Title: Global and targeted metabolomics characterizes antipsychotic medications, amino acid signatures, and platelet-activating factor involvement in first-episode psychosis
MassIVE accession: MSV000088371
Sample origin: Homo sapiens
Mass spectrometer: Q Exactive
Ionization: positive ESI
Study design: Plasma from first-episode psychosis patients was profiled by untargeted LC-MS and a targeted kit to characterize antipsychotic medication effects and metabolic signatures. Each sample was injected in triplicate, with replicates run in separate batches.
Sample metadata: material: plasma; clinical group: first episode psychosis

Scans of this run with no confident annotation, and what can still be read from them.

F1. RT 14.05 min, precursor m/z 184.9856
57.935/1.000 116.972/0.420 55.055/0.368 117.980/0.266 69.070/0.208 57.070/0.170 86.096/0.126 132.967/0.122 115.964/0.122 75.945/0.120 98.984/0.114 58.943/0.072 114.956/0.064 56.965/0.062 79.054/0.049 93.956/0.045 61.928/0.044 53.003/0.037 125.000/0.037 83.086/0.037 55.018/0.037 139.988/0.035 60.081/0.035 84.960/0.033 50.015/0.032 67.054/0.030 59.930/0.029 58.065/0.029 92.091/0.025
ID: Reads as inorganic or metal-containing ion.

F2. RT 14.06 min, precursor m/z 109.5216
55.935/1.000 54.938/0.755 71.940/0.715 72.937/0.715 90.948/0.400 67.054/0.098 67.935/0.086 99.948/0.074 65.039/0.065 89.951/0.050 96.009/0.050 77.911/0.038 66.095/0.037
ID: Reads as inorganic or metal-containing ion.

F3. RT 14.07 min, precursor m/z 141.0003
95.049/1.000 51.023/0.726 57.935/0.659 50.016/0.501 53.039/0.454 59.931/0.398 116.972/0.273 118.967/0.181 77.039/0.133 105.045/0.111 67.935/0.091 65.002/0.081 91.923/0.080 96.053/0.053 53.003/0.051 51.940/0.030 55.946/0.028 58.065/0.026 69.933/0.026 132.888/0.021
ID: The ion is C6H5O2S+. Some main peaks are unassigned, so the spectrum may be mixed.

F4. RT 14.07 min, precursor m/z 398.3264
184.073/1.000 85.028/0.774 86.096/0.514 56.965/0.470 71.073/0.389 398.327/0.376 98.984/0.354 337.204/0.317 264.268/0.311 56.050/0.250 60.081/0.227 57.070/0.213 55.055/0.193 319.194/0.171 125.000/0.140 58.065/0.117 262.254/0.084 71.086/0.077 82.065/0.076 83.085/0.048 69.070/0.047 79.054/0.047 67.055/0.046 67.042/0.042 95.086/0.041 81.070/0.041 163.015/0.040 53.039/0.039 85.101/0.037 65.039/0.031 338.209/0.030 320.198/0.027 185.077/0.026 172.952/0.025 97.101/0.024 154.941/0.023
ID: By mass alone: 86.096 C5H12N+, 85.028 C4H5O2+, 82.065 C5H8N+, 71.086 C5H11+, 60.081 C3H10N+, 58.065 C3H8N+, 57.070 C4H9+, 56.050 C3H6N+, 55.055 C4H7+. No confident formula. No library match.

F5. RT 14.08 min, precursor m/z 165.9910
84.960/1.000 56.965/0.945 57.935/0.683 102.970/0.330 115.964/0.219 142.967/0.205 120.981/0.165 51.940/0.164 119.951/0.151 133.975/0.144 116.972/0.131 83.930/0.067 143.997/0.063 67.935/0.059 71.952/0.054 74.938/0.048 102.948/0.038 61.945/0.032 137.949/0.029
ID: Reads as inorganic or metal-containing ion.

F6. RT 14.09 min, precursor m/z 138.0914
56.965/1.000 109.052/0.884 [C6H7NO+•] 110.060/0.671 [C6H8NO+ loss of C2H4] 57.935/0.474 65.039/0.392 [C5H5+ loss of C3H7NO] 138.091/0.349 [precursor] 80.049/0.345 [C5H6N+ loss of C3H6O] 116.972/0.130 92.049/0.122 [C6H6N+ loss of C2H6O] 53.003/0.106 [C3HO+ loss of C5H11N] 62.015/0.089 55.055/0.069 [C4H7+ loss of C4H5NO] 108.044/0.060 [C6H6NO+ loss of C2H6] 53.039/0.051 [C4H5+ loss of C4H7NO] 50.016/0.042 111.063/0.031 81.057/0.030 63.023/0.028 67.054/0.028 61.008/0.026 111.044/0.026 93.070/0.024 91.054/0.024 115.965/0.023 81.070/0.023 121.065/0.023
ID: The ion is C8H12NO+.

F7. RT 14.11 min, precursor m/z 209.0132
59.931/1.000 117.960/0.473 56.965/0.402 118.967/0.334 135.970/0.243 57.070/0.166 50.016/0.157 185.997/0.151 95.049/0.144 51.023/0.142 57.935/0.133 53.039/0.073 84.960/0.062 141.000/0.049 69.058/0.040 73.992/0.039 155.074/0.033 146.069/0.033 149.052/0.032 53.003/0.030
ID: Reads as inorganic or metal-containing ion.

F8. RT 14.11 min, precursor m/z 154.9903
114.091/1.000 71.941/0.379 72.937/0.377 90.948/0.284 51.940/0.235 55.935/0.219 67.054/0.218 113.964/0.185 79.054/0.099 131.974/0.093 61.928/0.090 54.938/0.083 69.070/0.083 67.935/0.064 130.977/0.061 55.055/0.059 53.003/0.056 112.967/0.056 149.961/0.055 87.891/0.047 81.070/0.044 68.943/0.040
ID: Reads as inorganic or metal-containing ion.

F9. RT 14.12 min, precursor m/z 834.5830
184.073/1.000 [C5H15NO4P+] 86.096/0.755 [C5H12N+] 125.000/0.454 [C2H6O4P+] 834.587/0.169 [precursor] 60.081/0.157 [C3H10N+] 71.073/0.088 98.984/0.062 [H4O4P+] 104.107/0.049 [C5H14NO+] 185.077/0.030 87.100/0.023
ID: A weak lead: PC 36:2;O3, C44H84NO11P, [M+H]+.

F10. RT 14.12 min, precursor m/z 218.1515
95.049/1.000 [C6H7O+ loss of C6H14NNa] 51.023/0.923 [C4H3+ loss of C8H18NNaO] 53.039/0.673 [C4H5+ loss of C8H16NNaO] 50.016/0.630 [C4H2+•] 52.027/0.435 218.152/0.334 [precursor] 96.052/0.331 161.026/0.244 105.045/0.154 54.042/0.137 141.001/0.136 57.070/0.129 [C4H9+ loss of C8H12NNaO] 144.000/0.126 106.048/0.097 77.039/0.073 [C6H5+ loss of C6H16NNaO] 142.996/0.065 55.935/0.056 54.892/0.051
ID: Ion C12H21NNaO+, likely [M+Na]+ of C12H21NO; structure open. This ion alone may not settle the call.

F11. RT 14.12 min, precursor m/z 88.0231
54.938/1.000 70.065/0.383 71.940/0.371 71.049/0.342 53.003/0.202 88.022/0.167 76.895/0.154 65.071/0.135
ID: No confident formula. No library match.

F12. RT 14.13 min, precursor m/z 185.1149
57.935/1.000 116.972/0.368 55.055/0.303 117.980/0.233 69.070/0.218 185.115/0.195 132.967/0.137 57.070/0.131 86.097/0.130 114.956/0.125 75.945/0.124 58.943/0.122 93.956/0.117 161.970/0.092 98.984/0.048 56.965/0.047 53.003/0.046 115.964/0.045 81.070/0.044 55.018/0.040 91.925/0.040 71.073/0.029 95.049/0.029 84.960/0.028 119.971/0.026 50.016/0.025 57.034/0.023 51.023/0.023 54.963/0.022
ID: By mass alone: 57.070 C4H9+. No confident formula. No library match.

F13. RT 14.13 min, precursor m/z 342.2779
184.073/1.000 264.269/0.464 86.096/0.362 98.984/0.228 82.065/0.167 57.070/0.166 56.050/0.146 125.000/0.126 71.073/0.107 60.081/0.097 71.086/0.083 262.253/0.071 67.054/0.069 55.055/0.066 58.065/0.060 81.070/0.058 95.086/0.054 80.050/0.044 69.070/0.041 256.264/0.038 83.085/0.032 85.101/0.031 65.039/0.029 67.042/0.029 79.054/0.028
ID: By mass alone: 95.086 C7H11+, 86.096 C5H12N+, 82.065 C5H8N+, 81.070 C6H9+, 71.086 C5H11+, 67.054 C5H7+, 60.081 C3H10N+, 58.065 C3H8N+, 57.070 C4H9+, 56.050 C3H6N+, 55.055 C4H7+. No confident formula. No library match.

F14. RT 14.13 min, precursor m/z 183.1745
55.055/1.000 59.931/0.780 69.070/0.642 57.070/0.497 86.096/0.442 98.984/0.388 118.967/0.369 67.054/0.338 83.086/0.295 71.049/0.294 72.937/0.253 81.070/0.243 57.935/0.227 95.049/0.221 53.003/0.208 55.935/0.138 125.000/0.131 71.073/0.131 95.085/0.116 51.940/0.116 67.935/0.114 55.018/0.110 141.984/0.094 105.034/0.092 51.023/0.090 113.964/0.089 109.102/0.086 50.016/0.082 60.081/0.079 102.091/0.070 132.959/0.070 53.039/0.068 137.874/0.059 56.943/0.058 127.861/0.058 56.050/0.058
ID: By mass alone: 109.102 C8H13+, 95.085 C7H11+, 83.086 C6H11+, 81.070 C6H9+, 71.049 C4H7O+, 69.070 C5H9+, 67.054 C5H7+, 57.070 C4H9+, 55.055 C4H7+, 55.018 C3H3O+, 53.039 C4H5+. No confident formula. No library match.

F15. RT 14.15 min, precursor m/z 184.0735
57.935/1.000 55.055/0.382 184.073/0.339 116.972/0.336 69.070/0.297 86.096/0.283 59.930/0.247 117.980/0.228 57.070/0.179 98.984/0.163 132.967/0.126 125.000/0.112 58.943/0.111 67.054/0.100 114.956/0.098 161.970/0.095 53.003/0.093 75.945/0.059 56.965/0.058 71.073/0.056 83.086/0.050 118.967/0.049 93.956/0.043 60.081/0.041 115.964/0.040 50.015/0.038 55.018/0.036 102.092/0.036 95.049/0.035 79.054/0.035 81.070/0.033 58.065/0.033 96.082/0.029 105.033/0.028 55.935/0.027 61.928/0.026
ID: The ion is C5H15NO4P+. A better scan would help confirm this.
